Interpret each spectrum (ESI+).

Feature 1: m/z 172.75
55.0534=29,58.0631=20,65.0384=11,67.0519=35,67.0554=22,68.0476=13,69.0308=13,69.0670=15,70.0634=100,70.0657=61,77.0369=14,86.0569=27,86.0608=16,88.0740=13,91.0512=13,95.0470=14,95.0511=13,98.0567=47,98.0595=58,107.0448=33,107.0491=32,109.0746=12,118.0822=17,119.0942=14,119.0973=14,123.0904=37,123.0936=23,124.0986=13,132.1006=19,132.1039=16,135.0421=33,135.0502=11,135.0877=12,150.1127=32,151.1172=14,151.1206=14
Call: No formula scored well. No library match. Elutes at 250 s.

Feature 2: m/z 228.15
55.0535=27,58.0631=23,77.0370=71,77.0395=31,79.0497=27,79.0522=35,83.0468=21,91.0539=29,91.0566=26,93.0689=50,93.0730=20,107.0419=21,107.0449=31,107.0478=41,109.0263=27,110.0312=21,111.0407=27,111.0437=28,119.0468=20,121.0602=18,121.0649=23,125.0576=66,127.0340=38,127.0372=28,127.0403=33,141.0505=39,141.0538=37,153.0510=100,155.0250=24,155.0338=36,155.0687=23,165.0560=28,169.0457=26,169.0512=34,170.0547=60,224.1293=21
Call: Low-mass fragments fit 91.0539 C7H7+. Often a marker: 91.0539 (benzyl or tropylium); isomers are possible. No formula scored well. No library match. Elutes at 246 s.

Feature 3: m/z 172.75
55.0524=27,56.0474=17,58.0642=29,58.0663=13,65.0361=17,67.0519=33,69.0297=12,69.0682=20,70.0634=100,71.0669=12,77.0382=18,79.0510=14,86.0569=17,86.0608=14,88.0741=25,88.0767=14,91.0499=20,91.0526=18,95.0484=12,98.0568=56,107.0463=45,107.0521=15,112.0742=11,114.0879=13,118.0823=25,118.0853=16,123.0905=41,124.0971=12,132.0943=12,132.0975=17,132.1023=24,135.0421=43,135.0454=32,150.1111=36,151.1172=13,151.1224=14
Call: No formula scored well. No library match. Elutes at 248 s.

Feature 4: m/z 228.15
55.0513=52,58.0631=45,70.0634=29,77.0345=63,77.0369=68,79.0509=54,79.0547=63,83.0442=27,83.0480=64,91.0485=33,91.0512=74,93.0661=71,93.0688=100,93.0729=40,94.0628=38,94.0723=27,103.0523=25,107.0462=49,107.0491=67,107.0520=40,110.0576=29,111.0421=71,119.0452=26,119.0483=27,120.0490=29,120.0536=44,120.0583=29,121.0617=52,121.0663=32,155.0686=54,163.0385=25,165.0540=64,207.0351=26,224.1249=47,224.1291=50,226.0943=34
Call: Low-mass fragments fit 79.0547 C6H7+. No formula scored well. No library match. Elutes at 252 s.

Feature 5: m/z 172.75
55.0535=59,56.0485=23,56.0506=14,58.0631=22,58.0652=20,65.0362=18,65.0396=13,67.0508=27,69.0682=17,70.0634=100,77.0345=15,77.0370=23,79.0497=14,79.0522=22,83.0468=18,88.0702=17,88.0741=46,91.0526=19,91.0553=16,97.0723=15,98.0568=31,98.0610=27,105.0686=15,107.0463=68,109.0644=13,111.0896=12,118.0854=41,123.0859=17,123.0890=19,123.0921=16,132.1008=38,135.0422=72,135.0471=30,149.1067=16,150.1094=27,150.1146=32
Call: No formula scored well. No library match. Elutes at 247 s.

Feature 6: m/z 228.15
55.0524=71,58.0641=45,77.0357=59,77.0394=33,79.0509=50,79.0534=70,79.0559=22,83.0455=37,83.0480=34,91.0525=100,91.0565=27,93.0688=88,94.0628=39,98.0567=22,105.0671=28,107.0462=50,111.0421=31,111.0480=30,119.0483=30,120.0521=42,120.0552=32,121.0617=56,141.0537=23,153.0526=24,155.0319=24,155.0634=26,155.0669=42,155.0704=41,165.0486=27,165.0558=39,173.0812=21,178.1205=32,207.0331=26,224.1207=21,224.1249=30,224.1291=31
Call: No formula scored well. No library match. Elutes at 250 s.

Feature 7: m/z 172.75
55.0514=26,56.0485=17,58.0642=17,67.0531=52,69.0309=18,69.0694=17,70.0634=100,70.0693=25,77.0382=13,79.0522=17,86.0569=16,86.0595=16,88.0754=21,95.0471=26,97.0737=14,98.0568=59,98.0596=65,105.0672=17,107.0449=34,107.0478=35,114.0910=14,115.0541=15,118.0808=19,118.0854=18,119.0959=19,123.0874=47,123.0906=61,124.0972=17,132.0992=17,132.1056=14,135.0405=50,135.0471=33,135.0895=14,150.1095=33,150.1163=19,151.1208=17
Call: No formula scored well. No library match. Elutes at 250 s.

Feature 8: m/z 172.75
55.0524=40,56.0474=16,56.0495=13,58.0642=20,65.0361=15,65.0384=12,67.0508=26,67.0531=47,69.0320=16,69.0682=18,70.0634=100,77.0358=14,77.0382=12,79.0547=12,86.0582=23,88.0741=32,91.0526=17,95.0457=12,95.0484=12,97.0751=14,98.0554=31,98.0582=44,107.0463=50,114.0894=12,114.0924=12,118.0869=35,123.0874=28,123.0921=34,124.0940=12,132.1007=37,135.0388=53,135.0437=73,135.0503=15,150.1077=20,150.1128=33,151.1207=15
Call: No formula scored well. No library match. Elutes at 248 s.

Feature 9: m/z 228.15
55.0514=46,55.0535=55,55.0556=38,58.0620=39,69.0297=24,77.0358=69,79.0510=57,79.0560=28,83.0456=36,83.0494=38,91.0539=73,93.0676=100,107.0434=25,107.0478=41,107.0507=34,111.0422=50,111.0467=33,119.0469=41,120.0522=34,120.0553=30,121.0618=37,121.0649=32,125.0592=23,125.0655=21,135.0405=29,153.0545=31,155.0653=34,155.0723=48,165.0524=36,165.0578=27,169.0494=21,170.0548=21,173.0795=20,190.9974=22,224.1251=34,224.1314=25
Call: Low-mass fragments fit 120.0553 C6H6N3+, 91.0539 C7H7+. Often a marker: 91.0539 (benzyl or tropylium); isomers are possible. No formula scored well. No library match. Elutes at 250 s.

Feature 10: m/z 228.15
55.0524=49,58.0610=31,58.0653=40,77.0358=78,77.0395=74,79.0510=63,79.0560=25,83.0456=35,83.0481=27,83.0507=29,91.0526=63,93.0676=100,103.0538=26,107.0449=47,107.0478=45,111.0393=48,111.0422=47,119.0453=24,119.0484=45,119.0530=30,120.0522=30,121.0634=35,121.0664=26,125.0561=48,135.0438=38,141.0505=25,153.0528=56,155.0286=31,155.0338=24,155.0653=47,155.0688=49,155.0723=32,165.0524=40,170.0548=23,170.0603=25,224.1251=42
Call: Low-mass fragments fit 58.0653 C3H8N+. No formula scored well. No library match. Elutes at 249 s.

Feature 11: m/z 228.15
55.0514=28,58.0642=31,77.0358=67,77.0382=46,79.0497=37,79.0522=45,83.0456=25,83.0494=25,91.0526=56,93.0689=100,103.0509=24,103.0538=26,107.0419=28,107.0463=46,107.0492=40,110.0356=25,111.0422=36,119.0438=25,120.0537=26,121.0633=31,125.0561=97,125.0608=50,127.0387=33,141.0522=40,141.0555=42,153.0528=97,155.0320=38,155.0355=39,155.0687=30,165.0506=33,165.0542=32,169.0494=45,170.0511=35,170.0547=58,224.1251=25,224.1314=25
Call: Low-mass fragments fit 77.0382 C6H5+. No formula scored well. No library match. Elutes at 247 s.

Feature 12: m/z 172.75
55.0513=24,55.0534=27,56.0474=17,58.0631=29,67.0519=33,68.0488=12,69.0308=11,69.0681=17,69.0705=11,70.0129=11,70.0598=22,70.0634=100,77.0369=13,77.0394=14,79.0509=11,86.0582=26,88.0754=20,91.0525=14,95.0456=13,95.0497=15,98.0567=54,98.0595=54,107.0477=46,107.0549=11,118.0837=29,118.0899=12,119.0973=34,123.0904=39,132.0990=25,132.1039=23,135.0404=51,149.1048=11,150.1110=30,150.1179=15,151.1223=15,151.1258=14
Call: No formula scored well. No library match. Elutes at 251 s.

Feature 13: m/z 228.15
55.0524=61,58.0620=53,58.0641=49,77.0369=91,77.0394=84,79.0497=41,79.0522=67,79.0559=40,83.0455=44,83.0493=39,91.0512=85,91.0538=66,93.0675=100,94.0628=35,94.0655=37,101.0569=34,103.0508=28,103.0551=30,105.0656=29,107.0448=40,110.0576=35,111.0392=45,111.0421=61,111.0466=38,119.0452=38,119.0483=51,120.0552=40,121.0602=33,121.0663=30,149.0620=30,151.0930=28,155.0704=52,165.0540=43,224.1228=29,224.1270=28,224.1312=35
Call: Low-mass fragments fit 94.0655 C6H8N+, 91.0538 C7H7+. Often a marker: 91.0538 (benzyl or tropylium); isomers are possible. No formula scored well. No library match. Elutes at 251 s.

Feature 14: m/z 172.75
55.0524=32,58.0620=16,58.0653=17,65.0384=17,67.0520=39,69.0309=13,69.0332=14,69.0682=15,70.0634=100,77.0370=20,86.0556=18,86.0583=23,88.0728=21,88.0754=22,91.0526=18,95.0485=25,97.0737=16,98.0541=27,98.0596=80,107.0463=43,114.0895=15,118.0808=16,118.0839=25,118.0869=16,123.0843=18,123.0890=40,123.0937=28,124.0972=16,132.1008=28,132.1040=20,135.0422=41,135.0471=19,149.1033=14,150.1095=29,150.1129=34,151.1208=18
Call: No formula scored well. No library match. Elutes at 249 s.

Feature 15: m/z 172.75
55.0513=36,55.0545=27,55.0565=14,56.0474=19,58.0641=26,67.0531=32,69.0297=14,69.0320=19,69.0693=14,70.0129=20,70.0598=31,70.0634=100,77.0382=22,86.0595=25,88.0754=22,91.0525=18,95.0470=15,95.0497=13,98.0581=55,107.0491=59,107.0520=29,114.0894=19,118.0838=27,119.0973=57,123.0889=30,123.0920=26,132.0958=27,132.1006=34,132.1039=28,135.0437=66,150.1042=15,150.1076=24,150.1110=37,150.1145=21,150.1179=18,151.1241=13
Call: No formula scored well. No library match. Elutes at 252 s.

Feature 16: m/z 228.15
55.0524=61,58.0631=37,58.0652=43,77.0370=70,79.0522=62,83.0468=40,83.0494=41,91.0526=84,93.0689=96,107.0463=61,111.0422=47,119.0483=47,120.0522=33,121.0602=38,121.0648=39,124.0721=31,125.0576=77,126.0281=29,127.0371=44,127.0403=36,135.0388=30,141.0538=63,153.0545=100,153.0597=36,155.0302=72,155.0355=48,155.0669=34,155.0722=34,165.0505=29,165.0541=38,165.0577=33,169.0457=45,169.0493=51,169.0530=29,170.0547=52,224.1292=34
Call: Low-mass fragments fit 58.0652 C3H8N+. No formula scored well. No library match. Elutes at 248 s.

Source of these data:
Source given for the study: Water
Study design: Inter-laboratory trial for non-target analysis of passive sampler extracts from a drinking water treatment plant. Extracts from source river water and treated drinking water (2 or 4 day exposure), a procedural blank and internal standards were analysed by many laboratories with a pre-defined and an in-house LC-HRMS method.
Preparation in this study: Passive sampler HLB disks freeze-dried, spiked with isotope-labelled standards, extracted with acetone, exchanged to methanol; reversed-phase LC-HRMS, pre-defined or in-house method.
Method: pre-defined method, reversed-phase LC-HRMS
Material: drinking water passive sampler extract
Keywords: Network
